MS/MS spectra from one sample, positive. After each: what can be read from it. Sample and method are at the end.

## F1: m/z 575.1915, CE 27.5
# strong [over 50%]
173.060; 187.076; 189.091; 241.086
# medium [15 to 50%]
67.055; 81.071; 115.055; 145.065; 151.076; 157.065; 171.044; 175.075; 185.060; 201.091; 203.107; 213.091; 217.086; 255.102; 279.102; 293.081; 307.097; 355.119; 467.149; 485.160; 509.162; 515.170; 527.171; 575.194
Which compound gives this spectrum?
Tentative composition C32H31O10+.
Peaks:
- 67.055: C5H7+
- 81.071: C6H9+
- 115.055: C9H7+
- 145.065: C10H9O+
- 151.076: C9H11O2+
- 157.065: C11H9O+
- 171.044: C11H7O2+
- 173.060: C11H9O2+
- 175.075: C11H11O2+
- 185.060: C12H9O2+
- 187.076: C12H11O2+
- 189.091: C12H13O2+
- 201.091: C13H13O2+
- 203.107: C13H15O2+
- 213.091: C14H13O2+
- 217.086: C13H13O3+
- 241.086: C15H13O3+
- 255.102: C16H15O3+
- 279.102: C18H15O3+
- 293.081: C18H13O4+
- 307.097: C19H15O4+
- 355.119: C20H19O6+
- 467.149: C29H23O6+ loss of C3H8O4
- 485.160: C29H25O7+ loss of C3H6O3
- 509.162: C31H25O7+ loss of CH6O3
- 515.170: C30H27O8+ loss of C2H4O2
- 527.171: C31H27O8+ loss of CH4O2
- 575.194: precursor

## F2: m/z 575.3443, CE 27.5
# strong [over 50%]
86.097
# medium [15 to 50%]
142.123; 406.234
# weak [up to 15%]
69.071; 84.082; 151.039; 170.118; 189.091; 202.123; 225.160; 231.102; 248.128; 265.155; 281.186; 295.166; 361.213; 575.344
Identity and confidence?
Tentative composition C30H47N4O7+.
Peaks:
- 69.071: C5H9+
- 84.082: C5H10N+
- 86.097: C5H12N+
- 142.123: C8H16NO+
- 151.039: C8H7O3+
- 170.118: C9H16NO2+
- 189.091: C12H13O2+
- 202.123: C13H16NO+
- 225.160: C12H21N2O2+
- 231.102: C14H15O3+
- 248.128: C14H18NO3+
- 265.155: C14H21N2O3+
- 281.186: C15H25N2O3+
- 295.166: C15H23N2O4+
- 361.213: C20H29N2O4+
- 406.234: C21H32N3O5+ loss of C9H15NO2
- 575.344: precursor

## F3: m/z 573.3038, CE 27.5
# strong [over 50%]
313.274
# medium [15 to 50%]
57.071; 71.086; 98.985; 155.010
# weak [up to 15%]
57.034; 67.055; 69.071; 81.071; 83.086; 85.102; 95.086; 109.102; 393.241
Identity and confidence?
Likely the lipid LPI 16:0 (C25H49O12P, [M+H]+).
Peaks:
- 57.034: C3H5O+
- 57.071: C4H9+
- 67.055: C5H7+
- 69.071: C5H9+
- 71.086: C5H11+
- 81.071: C6H9+
- 83.086: C6H11+
- 85.102: C6H13+
- 95.086: C7H11+
- 98.985: H4O4P+
- 109.102: C8H13+
- 155.010: C3H8O5P+
- 313.274: C19H37O3+
- 393.241: C19H38O6P+ loss of C6H12O6

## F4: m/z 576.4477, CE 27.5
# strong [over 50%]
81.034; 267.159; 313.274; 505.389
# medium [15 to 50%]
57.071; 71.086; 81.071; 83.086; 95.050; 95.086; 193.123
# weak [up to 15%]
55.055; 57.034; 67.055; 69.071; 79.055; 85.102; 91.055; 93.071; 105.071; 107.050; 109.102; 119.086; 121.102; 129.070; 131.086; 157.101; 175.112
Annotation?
Tentative composition C31H62NO8+.
Peaks:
- 55.055: C4H7+
- 57.034: C3H5O+
- 57.071: C4H9+
- 67.055: C5H7+
- 69.071: C5H9+
- 71.086: C5H11+
- 79.055: C6H7+
- 81.034: C5H5O+
- 81.071: C6H9+
- 83.086: C6H11+
- 85.102: C6H13+
- 91.055: C7H7+
- 93.071: C7H9+
- 95.050: C6H7O+
- 95.086: C7H11+
- 105.071: C8H9+
- 107.050: C7H7O+
- 109.102: C8H13+
- 119.086: C9H11+
- 121.102: C9H13+
- 129.070: C10H9+
- 131.086: C10H11+
- 157.101: C12H13+
- 175.112: C12H15O+
- 193.123: C12H17O2+
- 267.159: C15H23O4+
- 313.274: C19H37O3+
- 505.389: C31H53O5+ loss of H9NO3

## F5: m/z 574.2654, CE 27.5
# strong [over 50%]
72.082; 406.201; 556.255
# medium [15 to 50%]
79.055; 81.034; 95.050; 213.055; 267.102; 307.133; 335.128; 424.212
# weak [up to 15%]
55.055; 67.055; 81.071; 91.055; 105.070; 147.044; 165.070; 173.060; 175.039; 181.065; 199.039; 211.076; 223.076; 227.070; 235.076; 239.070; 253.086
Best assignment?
Likely formula C30H39NO10 ([M+H]+, ion C30H40NO10+).
Peaks:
- 55.055: C4H7+
- 67.055: C5H7+
- 72.082: C4H10N+
- 79.055: C6H7+
- 81.034: C5H5O+
- 81.071: C6H9+
- 91.055: C7H7+
- 95.050: C6H7O+
- 105.070: C8H9+
- 147.044: C9H7O2+
- 165.070: C13H9+
- 173.060: C11H9O2+
- 175.039: C10H7O3+
- 181.065: C13H9O+
- 199.039: C12H7O3+
- 211.076: C14H11O2+
- 213.055: C13H9O3+
- 223.076: C15H11O2+
- 227.070: C14H11O3+
- 235.076: C16H11O2+
- 239.070: C15H11O3+
- 253.086: C16H13O3+
- 267.102: C17H15O3+
- 307.133: C20H19O3+
- 335.128: C21H19O4+
- 406.201: C25H28NO4+ loss of C5H12O6
- 424.212: C25H30NO5+ loss of C5H10O5
- 556.255: C30H38NO9+ loss of H2O

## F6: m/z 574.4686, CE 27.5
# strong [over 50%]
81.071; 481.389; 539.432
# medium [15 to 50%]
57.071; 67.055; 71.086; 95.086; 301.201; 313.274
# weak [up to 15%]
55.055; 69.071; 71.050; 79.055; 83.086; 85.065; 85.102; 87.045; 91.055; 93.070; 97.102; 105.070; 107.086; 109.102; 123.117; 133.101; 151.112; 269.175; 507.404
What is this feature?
Tentative composition C32H64NO7+.
Peaks:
- 55.055: C4H7+
- 57.071: C4H9+
- 67.055: C5H7+
- 69.071: C5H9+
- 71.050: C4H7O+
- 71.086: C5H11+
- 79.055: C6H7+
- 81.071: C6H9+
- 83.086: C6H11+
- 85.065: C5H9O+
- 85.102: C6H13+
- 87.045: C4H7O2+
- 91.055: C7H7+
- 93.070: C7H9+
- 95.086: C7H11+
- 97.102: C7H13+
- 105.070: C8H9+
- 107.086: C8H11+
- 109.102: C8H13+
- 123.117: C9H15+
- 133.101: C10H13+
- 151.112: C10H15O+
- 269.175: C15H25O4+
- 301.201: C16H29O5+
- 313.274: C19H37O3+
- 481.389: C29H53O5+ loss of C3H11NO2
- 539.432: C32H59O6+ loss of H2O + NH3

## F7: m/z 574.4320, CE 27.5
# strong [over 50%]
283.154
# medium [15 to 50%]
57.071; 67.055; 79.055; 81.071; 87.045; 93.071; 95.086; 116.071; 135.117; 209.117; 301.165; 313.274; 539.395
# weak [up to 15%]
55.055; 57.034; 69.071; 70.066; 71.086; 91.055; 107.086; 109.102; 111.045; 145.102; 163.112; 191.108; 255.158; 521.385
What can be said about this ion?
Tentative composition C31H60NO8+.
Peaks:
- 55.055: C4H7+
- 57.034: C3H5O+
- 57.071: C4H9+
- 67.055: C5H7+
- 69.071: C5H9+
- 71.086: C5H11+
- 79.055: C6H7+
- 81.071: C6H9+
- 87.045: C4H7O2+
- 91.055: C7H7+
- 93.071: C7H9+
- 95.086: C7H11+
- 107.086: C8H11+
- 109.102: C8H13+
- 111.045: C6H7O2+
- 135.117: C10H15+
- 145.102: C11H13+
- 163.112: C11H15O+
- 191.108: C12H15O2+
- 209.117: C12H17O3+
- 283.154: C15H23O5+
- 301.165: C15H25O6+
- 313.274: C19H37O3+
- 521.385: C31H53O6+ loss of 2 H2O + NH3
- 539.395: C31H55O7+ loss of H2O + NH3

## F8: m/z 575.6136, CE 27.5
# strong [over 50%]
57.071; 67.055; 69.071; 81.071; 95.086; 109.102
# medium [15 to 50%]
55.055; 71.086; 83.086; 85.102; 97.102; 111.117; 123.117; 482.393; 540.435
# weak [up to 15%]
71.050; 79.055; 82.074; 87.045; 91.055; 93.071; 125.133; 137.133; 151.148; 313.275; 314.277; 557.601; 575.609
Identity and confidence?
Tentative composition C40H79O+.
Peaks:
- 55.055: C4H7+
- 57.071: C4H9+
- 67.055: C5H7+
- 69.071: C5H9+
- 71.050: C4H7O+
- 71.086: C5H11+
- 79.055: C6H7+
- 81.071: C6H9+
- 83.086: C6H11+
- 85.102: C6H13+
- 93.071: C7H9+
- 95.086: C7H11+
- 97.102: C7H13+
- 109.102: C8H13+
- 111.117: C8H15+
- 123.117: C9H15+
- 125.133: C9H17+
- 137.133: C10H17+
- 151.148: C11H19+
- 575.609: precursor

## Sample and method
Species named by the depositors: Zanthoxylum armatum
Mass spectrometer: Q Exactive
Title: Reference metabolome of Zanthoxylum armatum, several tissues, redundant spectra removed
